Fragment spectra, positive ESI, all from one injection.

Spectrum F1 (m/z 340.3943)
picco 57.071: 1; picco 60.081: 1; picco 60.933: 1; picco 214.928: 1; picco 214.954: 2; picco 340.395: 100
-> Best ion formula, uncertain: C23H50N+. This scan alone may not settle the call. RT = 7.9 min

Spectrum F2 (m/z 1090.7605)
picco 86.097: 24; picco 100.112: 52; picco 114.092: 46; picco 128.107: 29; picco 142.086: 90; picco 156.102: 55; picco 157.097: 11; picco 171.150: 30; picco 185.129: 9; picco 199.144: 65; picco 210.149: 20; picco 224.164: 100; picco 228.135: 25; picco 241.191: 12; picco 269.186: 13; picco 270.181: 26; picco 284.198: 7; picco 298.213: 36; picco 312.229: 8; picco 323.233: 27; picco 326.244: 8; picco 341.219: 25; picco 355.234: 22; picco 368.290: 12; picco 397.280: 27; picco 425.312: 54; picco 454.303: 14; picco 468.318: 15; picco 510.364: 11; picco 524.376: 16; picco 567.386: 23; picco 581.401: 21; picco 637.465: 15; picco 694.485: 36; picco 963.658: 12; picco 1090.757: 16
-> C55H100N11O11+; most likely C55H99N11O11 as [M+H]+. No structure assigned. RT = 7.9 min.
Fragment ions: 86.097 = C5H12N+; 100.112 = C6H14N+; 114.092 = C6H12NO+; 128.107 = C7H14NO+; 142.086 = C7H12NO2+; 156.102 = C8H14NO2+; 157.097 = C7H13N2O2+; 171.150 = C9H19N2O+; 185.129 = C9H17N2O2+; 199.144 = C10H19N2O2+; 210.149 = C12H20NO2+; 224.164 = C11H20N4O+•; 228.135 = C10H18N3O3+; 241.191 = C13H25N2O2+; 269.186 = C14H25N2O3+; 270.181 = C11H22N6O2+•; 284.198 = C14H26N3O3+; 298.213 = C15H28N3O3+; 312.229 = C16H30N3O3+; 326.244 = C17H32N3O3+; 1090.757 = C55H100N11O11+ precursor
Structure candidates for C55H99N11O11 [M+H]+, most likely first: CCC1NC(=O)CN(C)C(=O)C(C(C)C)N(C)C(=O)C(CC(C)C)N(C)C(=O)C(CC(C)C)N(C)C(=O)C(C)NC(=O)C(C)NC(=O)C(CC(C)C)N(C)C(=O)C(C(C)C)NC(=O)C(CC(C)C)N(C)C(=O)CN(C)C1=O 0.17; none of these 0.83

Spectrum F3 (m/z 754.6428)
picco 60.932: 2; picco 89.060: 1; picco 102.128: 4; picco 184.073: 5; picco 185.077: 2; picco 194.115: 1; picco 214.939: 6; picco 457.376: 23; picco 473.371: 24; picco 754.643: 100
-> Fragments with one fitting formula: 102.128 C6H16N+, 89.060 C4H9O2+. RT = 7.9 min

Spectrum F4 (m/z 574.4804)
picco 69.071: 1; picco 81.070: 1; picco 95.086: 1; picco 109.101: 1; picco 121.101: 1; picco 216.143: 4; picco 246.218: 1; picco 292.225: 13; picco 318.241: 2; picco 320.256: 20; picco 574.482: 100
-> Fragments with one fitting formula: 109.101 C8H13+, 95.086 C7H11+, 81.070 C6H9+. Ranked ion formulas (unconfirmed): C34H65NNaO4+ (score 0.10, explains 78%). RT = 7.9 min

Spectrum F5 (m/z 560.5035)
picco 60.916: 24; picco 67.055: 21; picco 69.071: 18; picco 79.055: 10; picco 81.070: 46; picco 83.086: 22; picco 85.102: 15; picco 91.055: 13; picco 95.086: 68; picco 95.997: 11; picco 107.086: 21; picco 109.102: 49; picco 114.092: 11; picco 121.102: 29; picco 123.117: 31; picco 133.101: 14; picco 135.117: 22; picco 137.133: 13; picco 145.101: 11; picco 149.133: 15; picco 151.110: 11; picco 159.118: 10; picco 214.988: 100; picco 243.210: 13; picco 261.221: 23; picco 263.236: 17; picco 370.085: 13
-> The ion is C36H66NO3+. This scan alone may not settle the call. RT = 7.9 min.
Fragment ions: 67.055 = C5H7+; 69.071 = C5H9+; 79.055 = C6H7+; 81.070 = C6H9+; 83.086 = C6H11+; 85.102 = C6H13+; 91.055 = C7H7+; 95.086 = C7H11+; 107.086 = C8H11+; 109.102 = C8H13+; 121.102 = C9H13+; 123.117 = C9H15+; 133.101 = C10H13+; 135.117 = C10H15+; 137.133 = C10H17+; 145.101 = C11H13+; 149.133 = C11H17+; 159.118 = C12H15+; 261.221 = C18H29O+
Structure candidates for C36H62O3 [M+NH4]+, most likely first: CCC=CCC=CCC=CCCCCCCCC(=O)OC(=O)CCCCCCCC=CCCCCCCCC 0.16; none of these 0.84

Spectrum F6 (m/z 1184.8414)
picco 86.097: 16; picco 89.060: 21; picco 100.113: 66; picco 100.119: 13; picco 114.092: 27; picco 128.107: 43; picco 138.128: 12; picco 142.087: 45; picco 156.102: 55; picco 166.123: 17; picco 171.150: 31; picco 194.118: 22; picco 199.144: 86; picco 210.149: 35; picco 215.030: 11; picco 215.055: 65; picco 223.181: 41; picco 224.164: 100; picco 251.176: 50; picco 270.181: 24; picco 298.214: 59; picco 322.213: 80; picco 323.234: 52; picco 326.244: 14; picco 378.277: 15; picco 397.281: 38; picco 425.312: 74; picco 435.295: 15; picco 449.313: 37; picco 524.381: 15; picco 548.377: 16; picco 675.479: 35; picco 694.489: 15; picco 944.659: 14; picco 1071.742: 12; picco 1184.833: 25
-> [M+H]+ of C62H109N11O11; a weak lead is CC=CCC(C)C=C1C(=O)NC(CC)C(=O)N(C)CC(=O)N(C)C(CC(C)C)C(=O)NC(C(C)C)C(=O)N(C)C(CC(C)C)C(=O)NC(C)C(=O)NC(C)C(=O)N(C)C(CC(C)C)C(=O)N(C)C(CC(C)C)C(=O)N(C)C(C(C)C)C(=O)N1C or something close to it. RT = 7.9 min.
Fragment ions: 86.097 = C5H12N+; 100.113 = C6H14N+; 114.092 = C6H12NO+; 128.107 = C7H14NO+; 138.128 = C9H16N+; 142.087 = C7H12NO2+; 156.102 = C8H14NO2+; 166.123 = C10H16NO+; 171.150 = C9H19N2O+; 194.118 = C11H16NO2+; 199.144 = C10H19N2O2+; 210.149 = C12H20NO2+; 215.030 = C7H7N2O6+; 223.181 = C13H23N2O+; 251.176 = C14H23N2O2+; 270.181 = C13H24N3O3+; 298.214 = C15H28N3O3+; 322.213 = C17H28N3O3+; 323.234 = C18H31N2O3+; 378.277 = C21H36N3O3+; 1184.833 = C62H110N11O11+ precursor
Structure candidates, most likely first: CC=CCC(C)C=C1C(=O)NC(CC)C(=O)N(C)CC(=O)N(C)C(CC(C)C)C(=O)NC(C(C)C)C(=O)N(C)C(CC(C)C)C(=O)NC(C)C(=O)NC(C)C(=O)N(C)C(CC(C)C)C(=O)N(C)C(CC(C)C)C(=O)N(C)C(C(C)C)C(=O)N1C as [M+H]+ 0.21; CC=CCC(C)C1CC(C)C2C(=O)N(C)C1C(=O)NC(CC)C(=O)N(C)CC(=O)N(C)C(CC(C)C)C(=O)NC(C(C)C)C(=O)N(C)C(CC(C)C)C(=O)NC(C)C(=O)NC(C)C(=O)N(C)C(CC(C)C)C(=O)N(C)C(CC(C)C)C(=O)N2C as [M+H]+ 0.05; Isocyclosporin A, CC=CCC(C)C1OC(=O)C(C(C)C)N(C)C(=O)C(CC(C)C)N(C)C(=O)C(CC(C)C)N(C)C(=O)C(C)NC(=O)C(C)NC(=O)C(CC(C)C)N(C)C(=O)C(C(C)C)NC(=O)C(CC(C)C)N(C)C(=O)CN(C)C(=O)C(CC)NC(=O)C1NC as [M+H-H2O]+ 0.03; none of these 0.71

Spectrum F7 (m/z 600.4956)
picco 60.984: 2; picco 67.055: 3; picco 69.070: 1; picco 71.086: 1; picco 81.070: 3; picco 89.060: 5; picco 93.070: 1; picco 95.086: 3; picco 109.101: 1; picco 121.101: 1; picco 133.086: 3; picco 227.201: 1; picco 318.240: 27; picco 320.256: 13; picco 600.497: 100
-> Fragments with one fitting formula: 95.086 C7H11+, 89.060 C4H9O2+, 81.070 C6H9+, 67.055 C5H7+. Often a marker: 89.060 (polyethylene glycol unit); isomers are possible. RT = 8.0 min

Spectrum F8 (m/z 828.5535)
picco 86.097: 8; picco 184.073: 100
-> Likely the lipid PC 40:9 (C48H78NO8P, [M+H]+). RT = 8.0 min.
Fragment ions: 86.097 = C5H12N+; 184.073 = C5H15NO4P+

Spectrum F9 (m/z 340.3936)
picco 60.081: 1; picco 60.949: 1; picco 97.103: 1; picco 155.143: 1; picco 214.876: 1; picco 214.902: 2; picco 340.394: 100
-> The ion is C23H50N+. This scan alone may not settle the call. RT = 8.1 min

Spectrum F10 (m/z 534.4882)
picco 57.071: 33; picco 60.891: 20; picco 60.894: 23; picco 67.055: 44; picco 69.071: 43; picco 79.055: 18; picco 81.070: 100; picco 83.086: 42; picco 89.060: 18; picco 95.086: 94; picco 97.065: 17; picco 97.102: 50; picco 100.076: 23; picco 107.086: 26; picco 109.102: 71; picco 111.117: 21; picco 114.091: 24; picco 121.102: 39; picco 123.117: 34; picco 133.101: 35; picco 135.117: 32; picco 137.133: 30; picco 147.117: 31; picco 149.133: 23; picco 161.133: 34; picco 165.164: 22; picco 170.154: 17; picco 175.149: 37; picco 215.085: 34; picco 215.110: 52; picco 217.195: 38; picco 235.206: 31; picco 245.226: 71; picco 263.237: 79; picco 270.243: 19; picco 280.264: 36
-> Ranked ion formulas (unconfirmed): C34H64NO3+ (score 0.85, explains 85%). If C34H64NO3+: main product ions: 280.264 C18H34NO+, 270.243 C16H32NO2+, 263.237 C18H31O+, 235.206 C16H27O+, 217.195 C16H25+, 175.149 C13H19+, 170.154 C10H20NO+, 165.164 C12H21+, 161.133 C12H17+, 149.133 C11H17+, 147.117 C11H15+, 137.133 C10H17+, 135.117 C10H15+, 133.101 C10H13+, 123.117 C9H15+, 121.102 C9H13+, 114.091 C6H12NO+, 111.117 C8H15+, 109.102 C8H13+, 107.086 C8H11+, 100.076 C5H10NO+, 97.102 C7H13+, 97.065 C6H9O+, 95.086 C7H11+, 83.086 C6H11+, 81.070 C6H9+, 79.055 C6H7+, 69.071 C5H9+, 67.055 C5H7+, 57.071 C4H9+. RT = 8.2 min

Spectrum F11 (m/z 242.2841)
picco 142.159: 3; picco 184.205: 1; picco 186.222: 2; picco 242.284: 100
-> [M]+ of C16H36N; probably Tetrabutylammonium, CCCC[N+](CCCC)(CCCC)CCCC or a near isomer. Class: Organonitrogen compounds. RT = 8.3 min.
Fragment ions: 142.159 = C9H20N+ (C7H16 lost); 186.222 = C12H28N+ (C4H8 lost); 242.284 = C16H36N+ precursor
Structure candidates for C16H36N [M]+, most likely first: Tetrabutylammonium, CCCC[N+](CCCC)(CCCC)CCCC 0.48; none of these 0.52

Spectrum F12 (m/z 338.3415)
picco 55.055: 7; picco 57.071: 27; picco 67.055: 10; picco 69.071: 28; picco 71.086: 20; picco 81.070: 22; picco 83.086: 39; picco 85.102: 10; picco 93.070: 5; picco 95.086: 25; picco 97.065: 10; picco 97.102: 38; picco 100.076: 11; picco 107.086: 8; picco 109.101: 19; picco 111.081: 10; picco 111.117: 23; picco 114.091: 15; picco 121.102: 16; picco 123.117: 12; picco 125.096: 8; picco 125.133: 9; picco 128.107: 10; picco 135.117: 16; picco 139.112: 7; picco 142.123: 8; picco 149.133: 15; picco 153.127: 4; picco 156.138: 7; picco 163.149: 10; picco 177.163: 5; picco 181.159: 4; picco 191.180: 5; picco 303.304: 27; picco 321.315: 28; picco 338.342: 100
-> C22H44NO+; most likely C22H43NO as [M+H]+. No structure assigned. Class: Fatty Acyls. RT = 8.3 min.
Fragment ions: 55.055 = C4H7+; 57.071 = C4H9+; 67.055 = C5H7+; 69.071 = C5H9+; 71.086 = C5H11+; 81.070 = C6H9+; 83.086 = C6H11+; 85.102 = C6H13+; 93.070 = C7H9+; 95.086 = C7H11+; 97.065 = C6H9O+; 97.102 = C7H13+; 100.076 = C5H10NO+; 107.086 = C8H11+; 109.101 = C8H13+; 111.081 = C7H11O+; 111.117 = C8H15+; 114.091 = C6H12NO+; 121.102 = C9H13+; 123.117 = C9H15+; 125.096 = C8H13O+; 125.133 = C9H17+; 128.107 = C7H14NO+; 135.117 = C10H15+; 139.112 = C9H15O+ (C13H29N lost); 142.123 = C8H16NO+ (C14H28 lost); 149.133 = C11H17+ (C11H27NO lost); 153.127 = C10H17O+ (C12H27N lost); 156.138 = C9H18NO+ (C13H26 lost); 163.149 = C12H19+ (C10H25NO lost); 177.163 = C13H21+ (C9H23NO lost); 181.159 = C12H21O+ (C10H23N lost); 338.342 = C22H44NO+ precursor

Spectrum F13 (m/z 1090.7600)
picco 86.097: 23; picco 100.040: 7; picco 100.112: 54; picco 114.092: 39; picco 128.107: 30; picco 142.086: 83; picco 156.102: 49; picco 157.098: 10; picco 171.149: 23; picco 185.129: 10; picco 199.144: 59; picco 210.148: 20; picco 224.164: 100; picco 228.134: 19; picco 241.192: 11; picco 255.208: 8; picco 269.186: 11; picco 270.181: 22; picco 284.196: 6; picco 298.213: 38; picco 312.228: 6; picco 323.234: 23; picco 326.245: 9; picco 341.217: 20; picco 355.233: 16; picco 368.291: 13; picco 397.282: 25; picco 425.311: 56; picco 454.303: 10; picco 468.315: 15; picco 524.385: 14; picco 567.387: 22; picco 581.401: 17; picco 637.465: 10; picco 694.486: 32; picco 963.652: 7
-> C55H100N11O11+; most likely C55H99N11O11 as [M+H]+. No structure assigned. RT = 8.3 min.
Fragment ions: 86.097 = C5H12N+; 100.040 = C4H6NO2+; 100.112 = C6H14N+; 114.092 = C6H12NO+; 128.107 = C7H14NO+; 142.086 = C7H12NO2+; 156.102 = C8H14NO2+; 157.098 = C7H13N2O2+; 171.149 = C9H19N2O+; 185.129 = C9H17N2O2+; 199.144 = C10H19N2O2+; 210.148 = C10H18N4O+•; 224.164 = C11H20N4O+•; 228.134 = C10H18N3O3+; 241.192 = C13H25N2O2+; 255.208 = C14H27N2O2+; 270.181 = C11H22N6O2+•; 284.196 = C10H22N9O+; 298.213 = C15H28N3O3+; 323.234 = C18H31N2O3+; 326.245 = C17H32N3O3+; 368.291 = C20H38N3O3+; 963.652 = C49H87N8O11+ (C6H13N3 lost)
Structure candidates for C55H99N11O11 [M+H]+, most likely first: CCC1NC(=O)CN(C)C(=O)C(C(C)C)N(C)C(=O)C(CC(C)C)N(C)C(=O)C(CC(C)C)N(C)C(=O)C(C)NC(=O)C(C)NC(=O)C(CC(C)C)N(C)C(=O)C(C(C)C)NC(=O)C(CC(C)C)N(C)C(=O)CN(C)C1=O 0.17; none of these 0.83

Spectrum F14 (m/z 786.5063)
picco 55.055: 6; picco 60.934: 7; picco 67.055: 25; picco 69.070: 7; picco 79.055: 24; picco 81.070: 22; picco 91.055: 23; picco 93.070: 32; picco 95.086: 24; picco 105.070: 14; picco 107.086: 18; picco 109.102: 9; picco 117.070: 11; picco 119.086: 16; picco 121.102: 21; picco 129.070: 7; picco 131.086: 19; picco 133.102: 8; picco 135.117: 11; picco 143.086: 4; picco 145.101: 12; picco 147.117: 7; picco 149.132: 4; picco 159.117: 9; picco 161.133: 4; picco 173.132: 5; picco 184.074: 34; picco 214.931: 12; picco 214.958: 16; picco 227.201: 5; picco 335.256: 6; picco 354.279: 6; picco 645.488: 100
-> The ion is C45H73NO8P+. Class: Glycerophospholipids. RT = 8.3 min.
Fragment ions: 55.055 = C4H7+; 67.055 = C5H7+; 69.070 = C5H9+; 79.055 = C6H7+; 81.070 = C6H9+; 91.055 = C7H7+; 93.070 = C7H9+; 95.086 = C7H11+; 105.070 = C8H9+; 107.086 = C8H11+; 109.102 = C8H13+; 117.070 = C9H9+; 119.086 = C9H11+; 121.102 = C9H13+; 129.070 = C10H9+; 131.086 = C10H11+; 133.102 = C10H13+; 135.117 = C10H15+; 143.086 = C11H11+; 145.101 = C11H13+; 147.117 = C11H15+; 159.117 = C12H15+; 161.133 = C12H17+; 173.132 = C13H17+; 184.074 = C5H15NO4P+; 227.201 = C14H27O2+

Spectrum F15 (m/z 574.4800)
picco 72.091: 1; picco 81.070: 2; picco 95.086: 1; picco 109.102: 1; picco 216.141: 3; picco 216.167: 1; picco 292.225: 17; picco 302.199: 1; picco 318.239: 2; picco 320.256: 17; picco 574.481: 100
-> Fragments with one fitting formula: 95.086 C7H11+, 81.070 C6H9+. Ranked ion formulas (unconfirmed): C31H64N3O6+ (score 0.49, explains 76%). RT = 8.3 min

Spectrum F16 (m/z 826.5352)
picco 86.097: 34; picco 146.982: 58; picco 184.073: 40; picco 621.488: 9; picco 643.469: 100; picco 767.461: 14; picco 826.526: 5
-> C46H78NNaO8P+; most likely C46H78NO8P as [M+Na]+. No structure assigned. Class: Glycerophospholipids. RT = 8.3 min.
Fragment ions: 86.097 = C5H12N+; 146.982 = C2H5NaO4P+; 643.469 = C34H69NaO7P+ (C12H9NO lost)

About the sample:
Organism: Mus musculus
Acquired on: Thermo Q Exactive HF-X Orbitrap
This injection: extract: water/methanol/MTBE liquid-liquid partition; method: reversed phase C18 lipidomics, positive/negative switching; genotype: p53 K316P mutant; material: liver; strain: C57BL/6J; chromatography: Reversed phase; Acquity BEH C18 (100 x 2.1mm, 1.7um)
Dataset: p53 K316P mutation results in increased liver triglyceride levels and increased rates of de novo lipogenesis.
